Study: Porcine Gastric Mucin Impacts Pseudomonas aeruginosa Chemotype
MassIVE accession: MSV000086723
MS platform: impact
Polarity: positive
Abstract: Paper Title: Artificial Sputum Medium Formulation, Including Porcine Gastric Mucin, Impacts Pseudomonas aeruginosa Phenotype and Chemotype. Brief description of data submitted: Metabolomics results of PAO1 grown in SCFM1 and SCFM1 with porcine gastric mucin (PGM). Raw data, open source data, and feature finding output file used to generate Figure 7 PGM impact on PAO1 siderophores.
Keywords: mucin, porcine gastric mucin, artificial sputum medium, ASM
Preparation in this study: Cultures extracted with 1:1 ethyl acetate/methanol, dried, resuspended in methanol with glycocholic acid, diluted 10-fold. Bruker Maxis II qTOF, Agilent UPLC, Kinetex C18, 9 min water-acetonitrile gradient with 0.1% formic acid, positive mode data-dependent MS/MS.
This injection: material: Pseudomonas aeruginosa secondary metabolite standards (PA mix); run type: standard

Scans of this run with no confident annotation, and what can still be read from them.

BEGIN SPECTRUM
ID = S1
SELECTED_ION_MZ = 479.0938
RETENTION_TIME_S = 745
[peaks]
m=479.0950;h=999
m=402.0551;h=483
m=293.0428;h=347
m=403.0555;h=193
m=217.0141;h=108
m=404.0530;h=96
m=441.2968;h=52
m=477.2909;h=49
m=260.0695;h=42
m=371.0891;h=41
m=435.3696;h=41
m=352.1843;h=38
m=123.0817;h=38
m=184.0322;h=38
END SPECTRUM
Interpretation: Best ion formula, uncertain: C30H23S3+. This scan alone may not settle the call.

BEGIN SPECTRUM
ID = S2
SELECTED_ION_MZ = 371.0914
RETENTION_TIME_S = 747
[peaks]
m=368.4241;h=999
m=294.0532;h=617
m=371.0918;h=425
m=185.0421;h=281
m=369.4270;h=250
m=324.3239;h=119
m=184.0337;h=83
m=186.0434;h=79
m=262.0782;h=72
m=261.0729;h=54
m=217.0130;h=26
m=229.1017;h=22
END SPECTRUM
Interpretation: Best ion formula, uncertain: C24H19S2+. Some main peaks are unassigned, so the spectrum may be mixed.

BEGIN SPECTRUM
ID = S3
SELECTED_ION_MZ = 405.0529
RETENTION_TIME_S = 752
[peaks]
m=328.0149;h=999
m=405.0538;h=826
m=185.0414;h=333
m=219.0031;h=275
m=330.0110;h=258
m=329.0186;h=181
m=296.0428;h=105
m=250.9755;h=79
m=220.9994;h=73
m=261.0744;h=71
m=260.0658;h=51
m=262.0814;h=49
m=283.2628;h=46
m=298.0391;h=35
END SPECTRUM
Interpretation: C24H18ClS2+; most likely C24H18ClS2 as [M]+. No structure assigned.
Ranked candidates for C24H18ClS2 [M]+: Clc1ccc(Sc2ccc([S+](c3ccccc3)c3ccccc3)cc2)cc1 (in silico), p=0.18; (4-chlorophenyl)-phenyl-(4-phenylsulfanylphenyl)sulfanium, Clc1ccc([S+](c2ccccc2)c2ccc(Sc3ccccc3)cc2)cc1, p=0.08; something else, p=0.74
Peak assignments: 185.0414 C12H9S+; 219.0031 C12H8ClS+ (loss of C12H10S); 250.9755 C12H8ClS2+ (loss of C12H10); 296.0428 C18H13ClS+•; 328.0149 C18H13ClS2+•; 405.0538 C24H18ClS2+ (precursor)

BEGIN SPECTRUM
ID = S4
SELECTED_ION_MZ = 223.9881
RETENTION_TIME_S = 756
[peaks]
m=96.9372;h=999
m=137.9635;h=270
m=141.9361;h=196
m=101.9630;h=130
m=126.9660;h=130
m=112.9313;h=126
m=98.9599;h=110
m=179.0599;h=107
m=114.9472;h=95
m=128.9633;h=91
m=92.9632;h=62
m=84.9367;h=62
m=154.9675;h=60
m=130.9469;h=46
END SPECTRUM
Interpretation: Likely inorganic or metal-containing ion.

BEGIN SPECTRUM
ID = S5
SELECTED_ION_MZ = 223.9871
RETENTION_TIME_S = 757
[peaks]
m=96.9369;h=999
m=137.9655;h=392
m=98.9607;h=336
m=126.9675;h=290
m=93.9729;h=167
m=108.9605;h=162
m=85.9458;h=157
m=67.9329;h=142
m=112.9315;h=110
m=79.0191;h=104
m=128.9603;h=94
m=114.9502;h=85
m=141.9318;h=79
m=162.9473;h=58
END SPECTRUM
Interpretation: Likely inorganic or metal-containing ion.

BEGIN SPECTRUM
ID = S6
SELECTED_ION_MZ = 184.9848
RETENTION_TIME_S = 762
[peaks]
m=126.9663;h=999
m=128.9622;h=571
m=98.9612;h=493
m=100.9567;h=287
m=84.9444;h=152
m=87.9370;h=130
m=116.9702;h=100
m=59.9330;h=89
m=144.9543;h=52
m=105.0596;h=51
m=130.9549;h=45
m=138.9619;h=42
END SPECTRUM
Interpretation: Likely inorganic or metal-containing ion.

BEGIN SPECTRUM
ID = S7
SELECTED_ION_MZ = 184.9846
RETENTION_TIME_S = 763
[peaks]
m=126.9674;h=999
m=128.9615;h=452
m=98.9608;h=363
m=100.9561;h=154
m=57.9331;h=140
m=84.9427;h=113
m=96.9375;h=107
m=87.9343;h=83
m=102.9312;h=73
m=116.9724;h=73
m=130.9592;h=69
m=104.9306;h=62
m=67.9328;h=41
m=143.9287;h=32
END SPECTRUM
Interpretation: Likely inorganic or metal-containing ion.

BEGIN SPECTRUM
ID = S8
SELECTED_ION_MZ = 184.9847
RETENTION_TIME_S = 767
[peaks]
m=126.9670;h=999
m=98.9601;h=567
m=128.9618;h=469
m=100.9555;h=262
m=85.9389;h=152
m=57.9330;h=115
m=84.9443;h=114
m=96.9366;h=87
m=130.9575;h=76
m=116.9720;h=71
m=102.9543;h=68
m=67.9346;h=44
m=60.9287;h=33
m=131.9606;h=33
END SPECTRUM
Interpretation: Likely inorganic or metal-containing ion.

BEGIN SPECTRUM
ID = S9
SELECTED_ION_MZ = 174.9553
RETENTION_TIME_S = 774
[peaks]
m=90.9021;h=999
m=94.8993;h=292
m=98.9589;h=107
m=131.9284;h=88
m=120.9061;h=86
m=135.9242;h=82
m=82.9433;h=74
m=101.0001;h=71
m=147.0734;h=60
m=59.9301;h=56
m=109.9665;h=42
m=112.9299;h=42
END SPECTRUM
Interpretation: Likely inorganic or metal-containing ion.

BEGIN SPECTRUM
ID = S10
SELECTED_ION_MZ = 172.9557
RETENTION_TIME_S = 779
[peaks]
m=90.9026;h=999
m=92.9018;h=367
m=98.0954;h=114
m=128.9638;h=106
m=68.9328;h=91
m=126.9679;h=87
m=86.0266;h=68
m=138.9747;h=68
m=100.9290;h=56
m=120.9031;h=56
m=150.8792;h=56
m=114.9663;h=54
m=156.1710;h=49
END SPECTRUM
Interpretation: Likely inorganic or metal-containing ion.

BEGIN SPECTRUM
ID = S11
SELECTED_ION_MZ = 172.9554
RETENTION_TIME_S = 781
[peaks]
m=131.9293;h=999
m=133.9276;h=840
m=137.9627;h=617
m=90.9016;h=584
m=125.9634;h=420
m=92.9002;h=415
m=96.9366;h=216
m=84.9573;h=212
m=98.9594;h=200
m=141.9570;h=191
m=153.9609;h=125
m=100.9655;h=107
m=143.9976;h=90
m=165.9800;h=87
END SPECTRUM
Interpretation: Likely inorganic or metal-containing ion.

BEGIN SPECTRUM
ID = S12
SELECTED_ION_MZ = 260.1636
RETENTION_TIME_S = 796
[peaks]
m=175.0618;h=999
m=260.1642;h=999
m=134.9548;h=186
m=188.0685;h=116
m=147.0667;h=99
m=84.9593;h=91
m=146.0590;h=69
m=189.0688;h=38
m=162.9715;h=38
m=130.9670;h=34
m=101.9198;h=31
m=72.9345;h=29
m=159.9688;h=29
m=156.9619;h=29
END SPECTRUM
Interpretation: C16H22NO2+; most likely C16H21NO2 as [M+H]+. No structure assigned. This scan alone may not settle the call.
Peak assignments: 146.0590 C9H8NO+ (loss of C7H14O); 175.0618 C10H9NO2+•; 260.1642 C16H22NO2+ (precursor)

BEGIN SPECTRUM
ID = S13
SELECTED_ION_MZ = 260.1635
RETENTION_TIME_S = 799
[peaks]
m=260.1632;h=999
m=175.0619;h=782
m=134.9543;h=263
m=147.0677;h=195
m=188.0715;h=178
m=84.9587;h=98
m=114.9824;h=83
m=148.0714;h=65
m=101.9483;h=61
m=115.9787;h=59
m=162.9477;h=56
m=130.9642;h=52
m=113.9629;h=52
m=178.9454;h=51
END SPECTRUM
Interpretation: [M+H]+ of C16H21NO2; probably 2-heptyl-3-hydroxy-4(1H)-Quinolone, CCCCCCCc1nc2ccccc2c(O)c1O or a near isomer. Likely class: Quinolines and derivatives.
Ranked candidates for C16H21NO2 [M+H]+: 2-heptyl-3-hydroxy-4(1H)-Quinolone, CCCCCCCc1nc2ccccc2c(O)c1O, p=0.43; something else, p=0.57
Peak assignments: 147.0677 C9H9NO+•; 175.0619 C10H9NO2+•; 260.1632 C16H22NO2+ (precursor)

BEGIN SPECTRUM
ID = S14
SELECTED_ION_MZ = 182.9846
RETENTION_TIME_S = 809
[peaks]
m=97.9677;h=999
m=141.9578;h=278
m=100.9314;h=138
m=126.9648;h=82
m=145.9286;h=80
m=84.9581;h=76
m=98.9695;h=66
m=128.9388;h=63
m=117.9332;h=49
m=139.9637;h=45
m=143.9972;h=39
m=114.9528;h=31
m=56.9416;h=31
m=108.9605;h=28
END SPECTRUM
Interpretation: Likely inorganic or metal-containing ion.

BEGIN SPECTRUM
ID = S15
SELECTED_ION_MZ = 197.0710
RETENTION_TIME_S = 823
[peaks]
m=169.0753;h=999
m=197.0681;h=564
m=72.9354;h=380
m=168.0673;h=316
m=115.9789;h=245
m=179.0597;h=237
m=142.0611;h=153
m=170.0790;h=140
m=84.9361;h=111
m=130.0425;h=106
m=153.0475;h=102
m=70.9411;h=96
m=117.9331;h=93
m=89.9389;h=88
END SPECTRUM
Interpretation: Mass differences fit H2O to 179.0597, CO to 169.0753.

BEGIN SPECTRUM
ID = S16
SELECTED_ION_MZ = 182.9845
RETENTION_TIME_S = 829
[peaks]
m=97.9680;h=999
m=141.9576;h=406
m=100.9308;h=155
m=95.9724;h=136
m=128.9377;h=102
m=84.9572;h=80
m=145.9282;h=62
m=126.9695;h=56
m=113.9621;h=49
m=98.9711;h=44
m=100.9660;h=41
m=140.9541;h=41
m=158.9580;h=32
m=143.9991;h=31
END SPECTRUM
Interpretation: Likely inorganic or metal-containing ion.

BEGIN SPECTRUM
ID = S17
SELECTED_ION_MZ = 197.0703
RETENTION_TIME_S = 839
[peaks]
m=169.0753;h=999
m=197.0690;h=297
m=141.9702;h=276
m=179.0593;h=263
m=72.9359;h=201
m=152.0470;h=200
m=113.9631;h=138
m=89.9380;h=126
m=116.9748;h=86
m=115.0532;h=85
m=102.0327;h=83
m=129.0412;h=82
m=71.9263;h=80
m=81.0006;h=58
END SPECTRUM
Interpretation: Best ion formula, uncertain: C12H9N2O+.
Peak assignments: 102.0327 C7H4N+ (loss of C5H5NO); 115.0532 C9H7+ (loss of C3H2N2O); 169.0753 C11H9N2+ (loss of CO); 179.0593 C12H7N2+ (loss of H2O); 197.0690 C12H9N2O+ (precursor)

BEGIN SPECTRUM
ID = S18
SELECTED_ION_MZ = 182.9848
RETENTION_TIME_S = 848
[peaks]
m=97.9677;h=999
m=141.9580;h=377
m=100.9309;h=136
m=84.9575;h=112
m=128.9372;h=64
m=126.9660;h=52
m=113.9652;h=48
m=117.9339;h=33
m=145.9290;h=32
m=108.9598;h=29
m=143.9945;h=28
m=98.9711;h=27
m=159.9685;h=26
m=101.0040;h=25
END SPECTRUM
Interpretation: Likely inorganic or metal-containing ion.

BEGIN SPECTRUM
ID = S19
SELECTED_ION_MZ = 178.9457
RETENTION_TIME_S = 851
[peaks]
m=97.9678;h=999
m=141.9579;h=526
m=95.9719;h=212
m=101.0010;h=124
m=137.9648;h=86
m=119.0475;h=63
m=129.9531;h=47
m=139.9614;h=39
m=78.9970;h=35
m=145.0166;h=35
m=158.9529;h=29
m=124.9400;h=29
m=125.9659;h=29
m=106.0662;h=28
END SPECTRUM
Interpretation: Likely inorganic or metal-containing ion.

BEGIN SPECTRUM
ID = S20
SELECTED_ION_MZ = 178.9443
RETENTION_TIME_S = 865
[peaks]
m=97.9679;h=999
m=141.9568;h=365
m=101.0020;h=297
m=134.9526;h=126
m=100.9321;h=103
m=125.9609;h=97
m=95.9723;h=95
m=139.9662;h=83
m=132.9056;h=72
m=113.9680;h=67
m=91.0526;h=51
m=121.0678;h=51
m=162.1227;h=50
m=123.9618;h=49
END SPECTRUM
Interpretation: Likely inorganic or metal-containing ion.
